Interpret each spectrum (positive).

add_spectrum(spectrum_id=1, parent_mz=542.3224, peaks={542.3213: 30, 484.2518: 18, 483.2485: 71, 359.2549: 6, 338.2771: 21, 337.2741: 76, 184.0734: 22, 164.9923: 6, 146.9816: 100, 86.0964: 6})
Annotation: Losses from the precursor: C3H9N to 483.2485. C26H50NNaO7P+; most likely C26H50NO7P as [M+Na]+. No structure assigned. Class: Glycerophospholipids. Confidence 1.00. Retention time: 402 s.

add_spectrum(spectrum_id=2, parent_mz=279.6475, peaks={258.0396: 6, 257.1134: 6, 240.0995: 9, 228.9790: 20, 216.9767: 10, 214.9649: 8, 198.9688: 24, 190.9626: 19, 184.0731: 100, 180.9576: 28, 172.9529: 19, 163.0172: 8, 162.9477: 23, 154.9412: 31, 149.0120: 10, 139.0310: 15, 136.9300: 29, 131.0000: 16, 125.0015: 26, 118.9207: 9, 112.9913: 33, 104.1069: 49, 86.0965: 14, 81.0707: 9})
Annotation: Not annotated. Retention time: 408 s.

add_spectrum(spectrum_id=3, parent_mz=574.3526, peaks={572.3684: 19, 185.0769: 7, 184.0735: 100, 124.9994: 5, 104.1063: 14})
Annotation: Ion formula probably C29H53NO8P+. Retention time: 436 s.

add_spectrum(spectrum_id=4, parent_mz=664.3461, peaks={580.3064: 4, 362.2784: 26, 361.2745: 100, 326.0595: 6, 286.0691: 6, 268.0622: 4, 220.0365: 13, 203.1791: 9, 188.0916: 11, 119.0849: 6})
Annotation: C31H55NO12P+; most likely C31H54NO12P as [M+H]+. No structure assigned. Confidence 0.87. Retention time: 392 s.
Candidates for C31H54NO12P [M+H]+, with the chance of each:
  CCCCCC=CCC=CCC=CCC=CCCCC(=O)OC(CO)COP(=O)(O)OCCNCC1(O)OCC(O)C(O)C1O (in silico): 15%
  CCCCCC=CCC=CCC=CCC=CCCCC(=O)OCC(O)COP(=O)(O)OCCNCC1(O)OCC(O)C(O)C1O (in silico): 6%
  none of these: 79%

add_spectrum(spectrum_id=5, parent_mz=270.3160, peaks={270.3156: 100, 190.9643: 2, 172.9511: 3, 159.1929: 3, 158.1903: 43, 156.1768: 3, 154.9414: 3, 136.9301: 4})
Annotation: [M]+ of C18H40N; best candidate, uncertain: Dimethyldioctylammonium, CCCCCCCC[N+](C)(C)CCCCCCCC. Class: Organonitrogen compounds. A better scan would help confirm this. Confidence 0.56. Retention time: 402 s.
Candidates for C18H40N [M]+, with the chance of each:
  Dimethyldioctylammonium, CCCCCCCC[N+](C)(C)CCCCCCCC: 56%
  none of these: 44%

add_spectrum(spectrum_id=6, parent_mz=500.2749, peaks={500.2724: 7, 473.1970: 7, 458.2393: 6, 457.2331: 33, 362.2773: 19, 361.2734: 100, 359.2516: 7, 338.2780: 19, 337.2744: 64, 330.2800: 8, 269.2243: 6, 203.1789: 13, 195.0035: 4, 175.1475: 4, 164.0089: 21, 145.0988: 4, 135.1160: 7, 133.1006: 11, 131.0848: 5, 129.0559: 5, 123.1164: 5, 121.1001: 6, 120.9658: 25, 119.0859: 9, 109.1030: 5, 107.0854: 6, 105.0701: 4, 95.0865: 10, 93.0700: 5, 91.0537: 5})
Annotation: Tentatively the lipid LPE 18:2 (C23H44NO7P, [M+Na]+). Confidence 0.58. Retention time: 400 s.

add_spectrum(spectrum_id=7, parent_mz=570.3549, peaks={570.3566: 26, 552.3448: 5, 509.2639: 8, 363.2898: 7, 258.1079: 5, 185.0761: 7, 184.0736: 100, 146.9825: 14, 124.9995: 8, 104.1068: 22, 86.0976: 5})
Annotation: Probably LPC 22:5, C30H52NO7P, as [M+H]+. Confidence 0.87. Retention time: 418 s.

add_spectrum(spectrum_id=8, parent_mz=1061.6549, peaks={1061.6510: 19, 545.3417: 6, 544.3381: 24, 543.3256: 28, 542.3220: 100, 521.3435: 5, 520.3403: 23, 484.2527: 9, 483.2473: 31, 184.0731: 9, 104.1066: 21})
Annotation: Ion formula probably C52H100N2NaO14P2+. Much of the strong signal is not assigned to this ion. Retention time: 409 s.

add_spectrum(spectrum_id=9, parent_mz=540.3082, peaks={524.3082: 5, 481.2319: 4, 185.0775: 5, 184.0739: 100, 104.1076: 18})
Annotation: Ion formula probably C26H48NNaO7P+. Confidence 0.63. Retention time: 391 s.

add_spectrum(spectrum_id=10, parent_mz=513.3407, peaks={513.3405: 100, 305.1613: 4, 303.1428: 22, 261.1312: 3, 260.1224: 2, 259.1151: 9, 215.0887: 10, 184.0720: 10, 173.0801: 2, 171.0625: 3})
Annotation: Formula candidates: C26H50NaO8+ (score 0.28, explains 91%). Retention time: 386 s.

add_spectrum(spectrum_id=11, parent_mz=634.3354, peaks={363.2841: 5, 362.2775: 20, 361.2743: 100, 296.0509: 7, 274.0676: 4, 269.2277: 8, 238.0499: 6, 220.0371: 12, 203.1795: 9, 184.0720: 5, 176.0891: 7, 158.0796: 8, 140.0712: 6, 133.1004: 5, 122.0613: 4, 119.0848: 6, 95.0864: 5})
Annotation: Ion formula probably C30H53NO11P+. Confidence 0.54. Retention time: 397 s.

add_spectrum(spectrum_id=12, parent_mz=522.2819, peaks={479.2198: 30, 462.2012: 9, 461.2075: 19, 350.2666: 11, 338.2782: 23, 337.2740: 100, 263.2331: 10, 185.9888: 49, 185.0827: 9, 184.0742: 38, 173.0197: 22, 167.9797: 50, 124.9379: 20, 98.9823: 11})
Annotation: Ion formula C24H45NO9P+; adduct and structure open. A better scan would help confirm this. Retention time: 399 s.

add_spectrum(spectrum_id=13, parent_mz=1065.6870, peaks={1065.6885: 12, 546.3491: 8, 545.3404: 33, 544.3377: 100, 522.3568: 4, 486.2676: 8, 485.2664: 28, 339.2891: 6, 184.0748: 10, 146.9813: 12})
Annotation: Ion formula C52H104N2NaO14P2+; adduct and structure open. Much of the strong signal is not assigned to this ion. Retention time: 426 s.

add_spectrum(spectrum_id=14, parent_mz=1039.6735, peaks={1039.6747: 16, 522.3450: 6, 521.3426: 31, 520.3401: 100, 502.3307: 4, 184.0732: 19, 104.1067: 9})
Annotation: Ion formula probably C52H101N2O14P2+. Much of the strong signal is not assigned to this ion. Retention time: 408 s.

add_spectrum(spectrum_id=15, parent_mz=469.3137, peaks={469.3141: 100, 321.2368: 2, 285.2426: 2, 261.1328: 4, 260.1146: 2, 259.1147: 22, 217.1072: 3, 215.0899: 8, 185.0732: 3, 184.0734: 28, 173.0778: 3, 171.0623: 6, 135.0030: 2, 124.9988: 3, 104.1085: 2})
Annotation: Formula candidates: C24H46NaO7+ (score 0.45, explains 71%). Retention time: 384 s.

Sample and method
Source given for the study: food metagenome
Instrument: maXis
Material: beef
Extract: ethanol
Method: C18 reversed-phase UHPLC, maXis Impact, positive mode
Title: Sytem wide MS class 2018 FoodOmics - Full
